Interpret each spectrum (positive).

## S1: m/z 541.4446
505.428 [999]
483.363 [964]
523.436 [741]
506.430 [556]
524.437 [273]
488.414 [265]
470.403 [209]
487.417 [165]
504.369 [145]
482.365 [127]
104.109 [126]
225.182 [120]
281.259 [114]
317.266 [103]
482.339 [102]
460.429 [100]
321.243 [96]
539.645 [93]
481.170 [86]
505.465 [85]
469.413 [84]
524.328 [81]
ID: Precursor loses H2O to 523.436, 2 H2O to 505.428, 3 H2O to 487.417. It comes off at 116 s.

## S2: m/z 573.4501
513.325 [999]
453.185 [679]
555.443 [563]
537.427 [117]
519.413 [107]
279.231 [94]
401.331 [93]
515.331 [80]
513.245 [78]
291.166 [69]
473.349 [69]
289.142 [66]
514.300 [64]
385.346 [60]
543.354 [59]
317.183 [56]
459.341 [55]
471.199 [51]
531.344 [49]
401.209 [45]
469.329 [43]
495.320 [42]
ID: Best ion formula, uncertain: C36H61O5+. It comes off at 129 s.

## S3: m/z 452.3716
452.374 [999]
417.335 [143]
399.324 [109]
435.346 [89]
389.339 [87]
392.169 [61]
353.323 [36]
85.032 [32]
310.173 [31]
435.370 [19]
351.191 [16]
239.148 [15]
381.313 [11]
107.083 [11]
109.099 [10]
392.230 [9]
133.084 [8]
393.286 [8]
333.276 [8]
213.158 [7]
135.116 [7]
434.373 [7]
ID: Best ion formula, uncertain: C27H50NO4+. Confidence 0.54. It comes off at 123 s.
Possible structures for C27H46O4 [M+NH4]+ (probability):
- CC(C)CCCC(C)C1CCC2C3CC(=O)OC(C)(CCCCC(=O)O)C3CCC12C: 23%
- CC(C)CCCC(C)C1CCC2C3C(=O)C(O)C4(O)CC(O)CCC4(C)C3CCC12C: 3%
- none of these: 74%
Peaks:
- m/z 353.323 C26H41+
- m/z 399.324 C27H43O2+
- m/z 417.335 C27H45O3+
- m/z 435.346 C27H47O4+
- m/z 435.370 C27H49NO3+•
- m/z 452.374 C27H50NO4+ precursor

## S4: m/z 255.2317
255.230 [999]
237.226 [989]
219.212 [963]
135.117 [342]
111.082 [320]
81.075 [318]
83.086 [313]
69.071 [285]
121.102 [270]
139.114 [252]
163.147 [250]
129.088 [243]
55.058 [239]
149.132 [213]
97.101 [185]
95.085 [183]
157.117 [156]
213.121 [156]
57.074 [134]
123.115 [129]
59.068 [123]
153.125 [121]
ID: Precursor loses 2 H2O to 219.212. Fragments with one fitting formula: 97.101 C7H13+, 83.086 C6H11+. It comes off at 128 s.

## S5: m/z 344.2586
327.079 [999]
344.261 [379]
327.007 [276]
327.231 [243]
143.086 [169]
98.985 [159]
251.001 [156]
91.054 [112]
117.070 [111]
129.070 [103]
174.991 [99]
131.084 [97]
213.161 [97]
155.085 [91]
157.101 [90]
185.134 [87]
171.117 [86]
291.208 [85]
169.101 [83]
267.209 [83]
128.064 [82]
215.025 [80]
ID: Fragments with one fitting formula: 171.117 C13H15+, 169.101 C13H13+, 157.101 C12H13+, 155.085 C12H11+, 143.086 C11H11+, 129.070 C10H9+, 117.070 C9H9+, 91.054 C7H7+. It comes off at 123 s.

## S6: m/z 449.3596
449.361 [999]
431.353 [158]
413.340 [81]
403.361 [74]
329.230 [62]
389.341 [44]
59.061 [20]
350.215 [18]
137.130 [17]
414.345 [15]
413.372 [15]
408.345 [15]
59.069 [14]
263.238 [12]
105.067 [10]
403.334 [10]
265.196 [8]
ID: Precursor loses 2 H2O to 413.340, C2H4O2 to 389.341. Fragments with one fitting formula: 59.061 C2H7N2+. It comes off at 128 s.

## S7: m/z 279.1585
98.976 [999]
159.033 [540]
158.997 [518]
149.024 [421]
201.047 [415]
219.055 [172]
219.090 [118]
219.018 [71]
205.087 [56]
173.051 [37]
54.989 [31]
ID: Reads as calcium adduct ion (CaC10H27N2O4+). Confidence 0.73. It comes off at 120 s.

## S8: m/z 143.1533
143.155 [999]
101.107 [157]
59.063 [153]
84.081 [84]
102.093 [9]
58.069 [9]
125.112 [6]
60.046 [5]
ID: C8H19N2+; most likely C8H18N2 as [M+H]+. No structure assigned. Confidence 0.87. It comes off at 123 s.
Possible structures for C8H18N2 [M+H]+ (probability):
- N,N'-di(propan-2-yl)ethene-1,2-diamine, CC(C)NC=CNC(C)C: 6%
- N,N'-di(propan-2-yl)ethanimidamide, CC(=NC(C)C)NC(C)C: 6%
- none of these: 88%
Peaks:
- m/z 84.081 C5H10N+
- m/z 101.107 C5H13N2+
- m/z 143.155 C8H19N2+ precursor

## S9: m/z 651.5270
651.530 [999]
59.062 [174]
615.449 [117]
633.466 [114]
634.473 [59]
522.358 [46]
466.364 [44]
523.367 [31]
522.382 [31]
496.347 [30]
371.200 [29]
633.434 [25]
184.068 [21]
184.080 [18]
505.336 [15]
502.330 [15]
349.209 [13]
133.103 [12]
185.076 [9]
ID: Best ion formula, uncertain: C38H71N2O6+. This ion alone may not settle the call. It comes off at 109 s.

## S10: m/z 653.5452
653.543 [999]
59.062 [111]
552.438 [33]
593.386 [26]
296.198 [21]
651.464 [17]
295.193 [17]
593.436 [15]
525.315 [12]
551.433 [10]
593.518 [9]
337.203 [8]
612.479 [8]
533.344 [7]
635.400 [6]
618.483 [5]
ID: Ion formula C38H73N2O6+; adduct and structure open. This ion alone may not settle the call. It comes off at 127 s.

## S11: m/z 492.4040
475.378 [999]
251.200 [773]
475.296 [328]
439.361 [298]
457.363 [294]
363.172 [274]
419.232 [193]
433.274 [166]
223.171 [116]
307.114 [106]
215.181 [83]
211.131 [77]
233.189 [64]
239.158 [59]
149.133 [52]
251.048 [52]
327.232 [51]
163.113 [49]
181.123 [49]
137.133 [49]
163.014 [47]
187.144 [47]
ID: Precursor loses NH3 to 475.378. Fragments with one fitting formula: 149.133 C11H17+. It comes off at 123 s.

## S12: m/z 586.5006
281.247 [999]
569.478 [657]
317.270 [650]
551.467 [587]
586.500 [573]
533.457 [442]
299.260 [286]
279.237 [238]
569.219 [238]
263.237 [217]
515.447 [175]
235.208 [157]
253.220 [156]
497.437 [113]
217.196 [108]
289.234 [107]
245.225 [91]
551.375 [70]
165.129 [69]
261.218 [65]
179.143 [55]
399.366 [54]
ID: Precursor loses NH3 to 569.478, H2O + NH3 to 551.467. Tentative formulas, best first: C34H68NO6+ 0.53. If right, neutral C34H64O6, [M+NH4]+. Under C34H68NO6+: fragment formulas: 569.478 C34H65O6+, 551.467 C34H63O5+, 533.457 C34H61O4+, 515.447 C34H59O3+, 497.437 C34H57O2+, 317.270 C18H37O4+, 299.260 C18H35O3+, 281.247 C18H33O2+, 263.237 C18H31O+, 217.196 C16H25+, 179.143 C12H19O+. It comes off at 126 s.

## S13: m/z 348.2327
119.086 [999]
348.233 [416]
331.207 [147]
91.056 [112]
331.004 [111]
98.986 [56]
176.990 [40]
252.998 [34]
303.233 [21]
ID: Precursor loses NH3 to 331.207. Fragments with one fitting formula: 119.086 C9H11+. Tentative formulas, best first: C24H30NO+ 0.39. It comes off at 118 s.

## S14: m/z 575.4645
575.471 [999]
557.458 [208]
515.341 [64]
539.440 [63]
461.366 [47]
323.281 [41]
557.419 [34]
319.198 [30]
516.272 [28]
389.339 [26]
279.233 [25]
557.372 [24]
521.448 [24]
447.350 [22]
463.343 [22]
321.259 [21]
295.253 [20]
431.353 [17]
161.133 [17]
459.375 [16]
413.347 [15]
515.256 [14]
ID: Best ion formula, uncertain: C36H63O5+. It comes off at 130 s.

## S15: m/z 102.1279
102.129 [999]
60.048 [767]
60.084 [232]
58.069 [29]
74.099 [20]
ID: Best ion formula, uncertain: C6H16N+. It comes off at 130 s.

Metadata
Study design: Lipidomics of plasma, kidney, sciatic nerve and retina from control (db/m) and diabetic (db/db) mice. The study compares diabetic with control animals within each tissue to look at microvascular complications.
Sample: run type: pooled QC
Study: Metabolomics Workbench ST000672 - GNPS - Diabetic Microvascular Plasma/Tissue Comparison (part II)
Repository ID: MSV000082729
